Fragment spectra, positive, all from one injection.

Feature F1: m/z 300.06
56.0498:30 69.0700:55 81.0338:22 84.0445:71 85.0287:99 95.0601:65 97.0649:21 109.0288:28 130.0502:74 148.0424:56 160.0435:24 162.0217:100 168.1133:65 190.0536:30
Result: Fragments with one fitting formula: 130.0502 C5H8NO3+, 109.0288 C6H5O2+, 97.0649 C6H9O+, 95.0601 C5H7N2+, 85.0287 C4H5O2+, 84.0445 C4H6NO+, 81.0338 C5H5O+, 69.0700 C5H9+, 56.0498 C3H6N+. Commonly read as 84.0445 (glutamate or glutamine fragment), though other structures fit. Formula: undetermined. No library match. RT = 7.3 min

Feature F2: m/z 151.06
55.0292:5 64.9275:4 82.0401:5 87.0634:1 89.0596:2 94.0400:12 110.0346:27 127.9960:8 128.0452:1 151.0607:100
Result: Fragments with one fitting formula: 110.0346 C4H4N3O+, 94.0400 C4H4N3+, 89.0596 C4H9O2+, 82.0401 C3H4N3+, 55.0292 C2H3N2+. Formula: undetermined. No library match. RT = 7.3 min

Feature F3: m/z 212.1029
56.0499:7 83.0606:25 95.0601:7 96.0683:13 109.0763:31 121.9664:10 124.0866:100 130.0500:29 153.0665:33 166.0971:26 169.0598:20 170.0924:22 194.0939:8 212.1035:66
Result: Fragments with one fitting formula: 170.0924 C7H12N3O2+, 166.0971 C8H12N3O+, 130.0500 C5H8NO3+, 124.0866 C6H10N3+, 109.0763 C6H9N2+, 95.0601 C5H7N2+, 83.0606 C4H7N2+, 56.0499 C3H6N+. Formula: undetermined. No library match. RT = 7.3 min

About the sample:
Organism: Homo sapiens
Mass spectrometer: Q Exactive
Clinical group: resistant hypertension patients
Smoking: NonSmoker
Material: urine
Method: pHILIC, Q Exactive, positive mode MS/MS
Extract: chloroform/methanol/water (1:3:1)
Data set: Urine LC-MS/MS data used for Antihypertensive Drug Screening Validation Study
